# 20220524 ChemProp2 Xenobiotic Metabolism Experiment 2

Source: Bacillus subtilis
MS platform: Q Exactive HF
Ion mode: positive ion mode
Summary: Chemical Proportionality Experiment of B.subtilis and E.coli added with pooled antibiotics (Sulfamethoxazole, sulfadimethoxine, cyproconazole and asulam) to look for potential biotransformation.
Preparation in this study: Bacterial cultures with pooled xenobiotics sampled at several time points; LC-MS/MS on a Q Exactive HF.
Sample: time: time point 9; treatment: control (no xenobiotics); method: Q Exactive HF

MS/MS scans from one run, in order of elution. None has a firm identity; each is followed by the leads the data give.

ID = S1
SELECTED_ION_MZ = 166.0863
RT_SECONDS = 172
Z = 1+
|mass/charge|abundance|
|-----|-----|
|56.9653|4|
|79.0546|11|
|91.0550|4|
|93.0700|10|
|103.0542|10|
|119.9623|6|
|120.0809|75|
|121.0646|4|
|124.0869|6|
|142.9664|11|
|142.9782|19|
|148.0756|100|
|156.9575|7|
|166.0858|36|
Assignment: Likely formula C9H11NO2 ([M+H]+, ion C9H12NO2+). Estimated probability 0.82.
Structure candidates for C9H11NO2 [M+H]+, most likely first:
Atrolactamide, CC(O)(C(N)=O)c1ccccc1, p=14%
something else, p=86%
Annotated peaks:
79.0546 C6H7+ (loss of C3H5NO2)
91.0550 C7H7+ (loss of C2H5NO2)
93.0700 C7H9+ (loss of C2H3NO2)
103.0542 C8H7+ (loss of CH5NO2)
120.0809 C8H10N+ (loss of CH2O2)
121.0646 C8H9O+ (loss of CH3NO)
148.0756 C9H10NO+ (loss of H2O)
166.0858 precursor

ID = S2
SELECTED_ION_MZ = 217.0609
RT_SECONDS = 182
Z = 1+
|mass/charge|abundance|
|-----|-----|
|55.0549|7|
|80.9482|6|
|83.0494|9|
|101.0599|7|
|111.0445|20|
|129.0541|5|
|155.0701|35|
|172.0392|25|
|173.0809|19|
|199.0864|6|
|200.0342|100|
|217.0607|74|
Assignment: Tentative composition C11H9N2O3+. Estimated probability 0.55.
Annotated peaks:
172.0392 C10H6NO2+ (loss of CH3NO)
200.0342 C11H6NO3+ (loss of NH3)
217.0607 precursor

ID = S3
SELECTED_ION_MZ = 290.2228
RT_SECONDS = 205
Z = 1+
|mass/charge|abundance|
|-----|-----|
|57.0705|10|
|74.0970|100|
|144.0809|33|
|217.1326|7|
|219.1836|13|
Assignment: Ranked ion formulas (unconfirmed): C17H28N3O+ (53% of fragment height). The first would be C17H27N3O as [M+H]+. Under C17H28N3O+: main product ions: 144.0809 C10H10N+, 74.0970 C4H12N+, 57.0705 C4H9+.

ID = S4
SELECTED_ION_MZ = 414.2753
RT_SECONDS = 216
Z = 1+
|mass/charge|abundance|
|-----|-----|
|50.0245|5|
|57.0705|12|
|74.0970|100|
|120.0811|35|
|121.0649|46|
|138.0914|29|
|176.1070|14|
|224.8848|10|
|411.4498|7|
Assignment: Ranked ion formulas (unconfirmed): C24H36N3O3+ (74% of fragment height). The first would be C24H35N3O3 as [M+H]+. Under C24H36N3O3+: fragments: 176.1070 C11H14NO+, 138.0914 C8H12NO+, 121.0649 C8H9O+, 120.0811 C8H10N+, 74.0970 C4H12N+, 57.0705 C4H9+.

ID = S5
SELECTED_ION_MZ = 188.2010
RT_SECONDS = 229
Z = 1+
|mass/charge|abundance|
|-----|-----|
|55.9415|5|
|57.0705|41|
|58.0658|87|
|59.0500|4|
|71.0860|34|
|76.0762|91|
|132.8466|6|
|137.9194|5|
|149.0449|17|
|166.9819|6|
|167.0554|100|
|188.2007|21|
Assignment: Likely formula C11H25NO ([M+H]+, ion C11H26NO+). Estimated probability 0.99.
Structure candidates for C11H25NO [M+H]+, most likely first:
CCCCC(CC)COCCCN, p=26%
3-(octan-3-ylamino)propan-1-ol, CCCCCC(CC)NCCCO, p=12%
CCCCCC(CC)NCC(C)O (in silico), p=9%
something else, p=53%
Annotated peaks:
57.0705 C4H9+ (loss of C7H17NO)
58.0658 C3H8N+ (loss of C8H18O)
59.0500 C3H7O+ (loss of C8H19N)
71.0860 C5H11+ (loss of C6H15NO)
76.0762 C3H10NO+ (loss of C8H16)
188.2007 precursor

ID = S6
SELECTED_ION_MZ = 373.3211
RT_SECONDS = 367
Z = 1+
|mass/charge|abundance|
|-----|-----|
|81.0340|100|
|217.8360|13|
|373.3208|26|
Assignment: Tentative composition C24H41N2O+. This ion alone may not settle the call. Estimated probability 0.55.
Annotated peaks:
81.0340 C5H5O+
373.3208 precursor

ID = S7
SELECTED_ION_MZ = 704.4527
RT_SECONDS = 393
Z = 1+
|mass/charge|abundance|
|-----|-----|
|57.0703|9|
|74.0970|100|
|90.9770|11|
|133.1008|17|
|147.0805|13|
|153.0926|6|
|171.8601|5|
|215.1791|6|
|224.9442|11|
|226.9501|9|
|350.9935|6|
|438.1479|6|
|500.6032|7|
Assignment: Small ions: 74.0970 C4H12N+, 57.0703 C4H9+.
